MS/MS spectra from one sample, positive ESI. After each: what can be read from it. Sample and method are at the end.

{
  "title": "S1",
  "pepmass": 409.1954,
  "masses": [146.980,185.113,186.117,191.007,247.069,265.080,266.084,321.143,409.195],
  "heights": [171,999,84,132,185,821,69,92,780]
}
Best ion formula, uncertain: C16H35NaO8P+. This ion alone may not settle the call. RT 4.5 min.

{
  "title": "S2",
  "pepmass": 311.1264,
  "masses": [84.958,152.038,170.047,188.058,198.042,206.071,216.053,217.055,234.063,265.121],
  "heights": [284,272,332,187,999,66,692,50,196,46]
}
Probably not a sample metabolite as such: calcium adduct ion, CaC13H23N2O4+. (p = 0.59). RT 1.5 min.

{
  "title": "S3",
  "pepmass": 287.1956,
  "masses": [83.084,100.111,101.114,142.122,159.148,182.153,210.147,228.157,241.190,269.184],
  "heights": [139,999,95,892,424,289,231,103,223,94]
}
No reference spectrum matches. Formula: undetermined. Precursor loses CH2O2 to 241.190. RT 3.2 min.

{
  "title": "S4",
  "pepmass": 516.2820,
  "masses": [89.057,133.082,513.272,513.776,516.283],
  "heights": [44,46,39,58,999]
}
Best ion formula, uncertain: C22H46NO10S+. A better scan would help confirm this. RT 4.1 min.

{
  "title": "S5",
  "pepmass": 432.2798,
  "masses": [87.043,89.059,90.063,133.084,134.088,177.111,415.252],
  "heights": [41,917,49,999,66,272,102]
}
Best ion formula, uncertain: C18H42NO10+. A better scan would help confirm this. RT 3.2 min.

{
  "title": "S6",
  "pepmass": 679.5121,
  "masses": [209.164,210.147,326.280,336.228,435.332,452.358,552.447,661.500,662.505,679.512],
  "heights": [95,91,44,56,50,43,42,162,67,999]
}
Tentatively O=C1CCCCC(=O)NCCCCCCNC(=O)CCCCC(=O)NCCCCCCNC(=O)CCCCC(=O)NCCCCCCN1 (C36H66N6O6, [M+H]+). (p = 0.60). RT 4.0 min.
Structure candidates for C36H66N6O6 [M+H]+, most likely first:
- O=C1CCCCC(=O)NCCCCCCNC(=O)CCCCC(=O)NCCCCCCNC(=O)CCCCC(=O)NCCCCCCN1, p=0.60
- something else, p=0.40
Peak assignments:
- 209.164 C12H21N2O+
- 210.147 C10H18N4O+•
- 326.280 C18H36N3O2+
- 336.228 C18H30N3O3+
- 435.332 C24H43N4O3+
- 452.358 C24H46N5O3+
- 552.447 C30H58N5O4+
- 661.500 C36H65N6O5+ (H2O lost)
- 679.512 C36H67N6O6+ precursor

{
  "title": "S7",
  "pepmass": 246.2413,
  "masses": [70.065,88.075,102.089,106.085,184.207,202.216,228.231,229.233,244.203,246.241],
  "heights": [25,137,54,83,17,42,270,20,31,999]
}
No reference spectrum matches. Formula: undetermined. Precursor loses H2O to 228.231. RT 4.7 min.

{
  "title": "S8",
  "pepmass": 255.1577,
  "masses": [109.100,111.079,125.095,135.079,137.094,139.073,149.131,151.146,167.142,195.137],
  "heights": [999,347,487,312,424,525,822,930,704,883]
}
Best ion formula, uncertain: C12H24NaO4+. A better scan would help confirm this. (p = 0.73). RT 5.1 min.
Peak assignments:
- 135.079 C7H12NaO+
- 137.094 C7H14NaO+
- 139.073 C6H12NaO2+
- 167.142 C11H19O+ (CH5NaO3 lost)
- 195.137 C12H19O2+ (H5NaO2 lost)

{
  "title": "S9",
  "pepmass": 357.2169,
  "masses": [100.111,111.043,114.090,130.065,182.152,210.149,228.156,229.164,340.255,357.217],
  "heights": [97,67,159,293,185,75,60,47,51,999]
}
Best ion formula, uncertain: C21H29N2O3+. A better scan would help confirm this. (p = 0.69). RT 3.3 min.
Peak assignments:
- 100.111 C6H14N+
- 114.090 C6H12NO+
- 130.065 C9H8N+
- 210.149 C12H20NO2+
- 357.217 C21H29N2O3+ precursor

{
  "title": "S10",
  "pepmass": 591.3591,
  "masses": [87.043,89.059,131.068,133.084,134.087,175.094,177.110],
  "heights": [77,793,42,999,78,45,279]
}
The ion is C26H55O14+. This ion alone may not settle the call. Some main peaks are unassigned, so the spectrum may be mixed. RT 3.6 min.

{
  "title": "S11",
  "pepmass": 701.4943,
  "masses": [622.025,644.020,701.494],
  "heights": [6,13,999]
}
Best ion formula, uncertain: C36H66N6NaO6+. This ion alone may not settle the call. RT 4.1 min.

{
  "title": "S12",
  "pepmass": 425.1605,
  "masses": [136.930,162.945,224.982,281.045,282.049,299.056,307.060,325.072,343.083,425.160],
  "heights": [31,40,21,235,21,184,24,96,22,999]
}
Reads as metal adduct ion. (p = 0.51). RT 4.5 min.

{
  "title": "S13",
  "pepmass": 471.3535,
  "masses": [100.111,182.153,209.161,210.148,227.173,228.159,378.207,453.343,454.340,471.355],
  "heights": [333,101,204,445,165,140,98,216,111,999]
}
Tentatively NCCCCCC(=O)NCCCCCC(=O)NCCCCCC(=O)NCCCCCC(=O)O (C24H46N4O5, [M+H]+). A better scan would help confirm this. (p = 0.59). RT 3.2 min.
Structure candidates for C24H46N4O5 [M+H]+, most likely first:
- NCCCCCC(=O)NCCCCCC(=O)NCCCCCC(=O)NCCCCCC(=O)O, p=0.59
- something else, p=0.41
Peak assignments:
- 182.153 C11H20NO+
- 209.161 C7H21N4O3+
- 210.148 C12H20NO2+
- 228.159 C12H22NO3+
- 453.343 C24H45N4O4+ (H2O lost)
- 471.355 C24H47N4O5+ precursor

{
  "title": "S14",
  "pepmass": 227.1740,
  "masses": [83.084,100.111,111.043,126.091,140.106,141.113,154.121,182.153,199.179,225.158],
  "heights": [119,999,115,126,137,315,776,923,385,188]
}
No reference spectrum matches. Formula: undetermined. Precursor loses CO to 199.179, CH3NO to 182.153. RT 3.6 min.

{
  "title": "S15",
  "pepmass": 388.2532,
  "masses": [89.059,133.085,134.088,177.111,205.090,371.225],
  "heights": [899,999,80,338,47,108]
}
The ion is C16H38NO9+. A better scan would help confirm this. RT 3.1 min.

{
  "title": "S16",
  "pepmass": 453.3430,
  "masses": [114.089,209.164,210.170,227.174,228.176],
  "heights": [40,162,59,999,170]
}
Best ion formula, uncertain: C24H45N4O4+. (p = 0.74). RT 1.6 min.
Peak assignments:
- 209.164 C12H21N2O+
- 227.174 C12H23N2O2+

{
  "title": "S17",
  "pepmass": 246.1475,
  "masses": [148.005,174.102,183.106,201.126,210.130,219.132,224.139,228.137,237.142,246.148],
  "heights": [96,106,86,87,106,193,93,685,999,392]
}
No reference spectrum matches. Formula: undetermined. Precursor loses H2O to 228.137. Small ions: 174.102 C10H12N3+. RT 3.6 min.

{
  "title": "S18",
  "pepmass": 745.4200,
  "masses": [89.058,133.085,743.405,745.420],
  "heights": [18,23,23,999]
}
The ion is C32H66NaO17+. This ion alone may not settle the call. RT 3.8 min.

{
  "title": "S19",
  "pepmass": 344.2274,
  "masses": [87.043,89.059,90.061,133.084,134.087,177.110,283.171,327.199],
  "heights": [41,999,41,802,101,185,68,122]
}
Best ion formula, uncertain: C14H34NO8+. This ion alone may not settle the call. RT 2.9 min.

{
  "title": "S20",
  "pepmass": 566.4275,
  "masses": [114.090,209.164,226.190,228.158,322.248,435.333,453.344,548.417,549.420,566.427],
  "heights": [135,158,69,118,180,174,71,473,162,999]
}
C30H56N5O5+; most likely C30H55N5O5 as [M+H]+. No structure assigned. (p = 0.85). RT 3.7 min.
Structure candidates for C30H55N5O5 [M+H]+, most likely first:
- O=C1CCCCCNC(=O)CCCCCNC(=O)CCCCCNC(=O)CCCCCNC(=O)CCCCCN1, p=0.45
- something else, p=0.55
Peak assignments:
- 209.164 C12H21N2O+
- 226.190 C12H24N3O+
- 322.248 C18H32N3O2+
- 435.333 C24H43N4O3+
- 453.344 C24H45N4O4+
- 548.417 C30H54N5O4+ (H2O lost)
- 566.427 C30H56N5O5+ precursor

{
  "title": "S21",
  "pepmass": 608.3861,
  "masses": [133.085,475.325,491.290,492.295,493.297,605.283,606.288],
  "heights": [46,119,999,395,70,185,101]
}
The ion is C26H58NO14+. RT 3.6 min.

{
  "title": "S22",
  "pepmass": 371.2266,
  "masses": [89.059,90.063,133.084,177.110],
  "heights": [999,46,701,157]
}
Best ion formula, uncertain: C16H35O9+. This ion alone may not settle the call. (p = 0.64). RT 3.1 min.
Peak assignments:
- 89.059 C4H9O2+

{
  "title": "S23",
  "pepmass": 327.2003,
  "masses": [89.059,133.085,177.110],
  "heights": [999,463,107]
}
Likely heptaethylene glycol, OCCOCCOCCOCCOCCOCCOCCO (C14H30O8, [M+H]+). Class: Organooxygen compounds. A better scan would help confirm this. (p = 0.88). RT 2.9 min.
Structure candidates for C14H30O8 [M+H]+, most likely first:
- heptaethylene glycol, OCCOCCOCCOCCOCCOCCOCCO, p=0.88
- something else, p=0.12
Peak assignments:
- 89.059 C4H9O2+ (*CCOCCO)

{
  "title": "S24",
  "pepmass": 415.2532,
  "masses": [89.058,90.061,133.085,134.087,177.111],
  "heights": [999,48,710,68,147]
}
Best ion formula, uncertain: C18H39O10+. This ion alone may not settle the call. RT 3.2 min.

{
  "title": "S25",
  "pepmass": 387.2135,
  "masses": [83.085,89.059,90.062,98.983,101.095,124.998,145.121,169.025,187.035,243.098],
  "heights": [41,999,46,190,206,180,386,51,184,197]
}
Best ion formula, uncertain: C16H36O8P+. This ion alone may not settle the call. RT 4.5 min.

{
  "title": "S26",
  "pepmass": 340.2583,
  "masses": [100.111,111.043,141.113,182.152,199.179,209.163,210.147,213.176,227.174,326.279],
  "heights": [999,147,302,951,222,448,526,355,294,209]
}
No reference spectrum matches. Formula: undetermined. RT 4.0 min.

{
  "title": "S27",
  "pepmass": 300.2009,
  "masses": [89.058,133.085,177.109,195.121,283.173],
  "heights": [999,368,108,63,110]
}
Best ion formula, uncertain: C12H30NO7+. A better scan would help confirm this. RT 2.7 min.

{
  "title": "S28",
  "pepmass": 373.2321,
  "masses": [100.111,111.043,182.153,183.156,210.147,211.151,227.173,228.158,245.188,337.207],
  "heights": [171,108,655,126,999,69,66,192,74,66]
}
Best ion formula, uncertain: C18H33N2O6+. A better scan would help confirm this. RT 3.4 min.

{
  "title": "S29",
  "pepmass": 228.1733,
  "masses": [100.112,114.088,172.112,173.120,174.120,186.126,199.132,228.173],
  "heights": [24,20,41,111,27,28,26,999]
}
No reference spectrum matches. Formula: undetermined. Precursor loses C3H6 to 186.126. Small ions: 172.112 C12H14N+, 100.112 C6H14N+. RT 3.7 min.

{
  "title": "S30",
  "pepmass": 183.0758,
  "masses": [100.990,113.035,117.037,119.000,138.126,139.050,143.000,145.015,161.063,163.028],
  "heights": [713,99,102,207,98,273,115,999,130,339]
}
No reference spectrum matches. Formula: undetermined. Small ions: 139.050 C6H7N2O2+, 113.035 C4H5N2O2+. RT 2.9 min.

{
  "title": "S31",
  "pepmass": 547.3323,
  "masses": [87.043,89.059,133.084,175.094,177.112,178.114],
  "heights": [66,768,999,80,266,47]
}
Best ion formula, uncertain: C24H51O13+. This ion alone may not settle the call. (p = 0.68). RT 3.5 min.
Peak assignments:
- 87.043 C4H7O2+
- 89.059 C4H9O2+
- 177.112 C8H17O4+

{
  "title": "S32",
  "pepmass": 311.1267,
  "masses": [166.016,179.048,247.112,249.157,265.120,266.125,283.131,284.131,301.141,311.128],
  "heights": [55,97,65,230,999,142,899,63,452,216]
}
Best ion formula, uncertain: C19H19O4+. Possibly formed in the source. RT 2.3 min.

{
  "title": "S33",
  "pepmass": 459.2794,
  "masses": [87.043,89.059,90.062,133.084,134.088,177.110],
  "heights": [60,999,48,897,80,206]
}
Best ion formula, uncertain: C20H43O11+. This ion alone may not settle the call. RT 3.3 min.

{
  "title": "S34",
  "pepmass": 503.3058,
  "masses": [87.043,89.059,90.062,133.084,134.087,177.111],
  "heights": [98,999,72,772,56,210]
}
Best ion formula, uncertain: C22H47O12+. This ion alone may not settle the call. RT 3.4 min.

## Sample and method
Source given for the study: Marine Sediment
MS platform: impact
Sample: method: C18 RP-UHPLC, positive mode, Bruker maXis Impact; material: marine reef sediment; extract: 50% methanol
Title: SEED Sediment Samples Dec 2018
Repository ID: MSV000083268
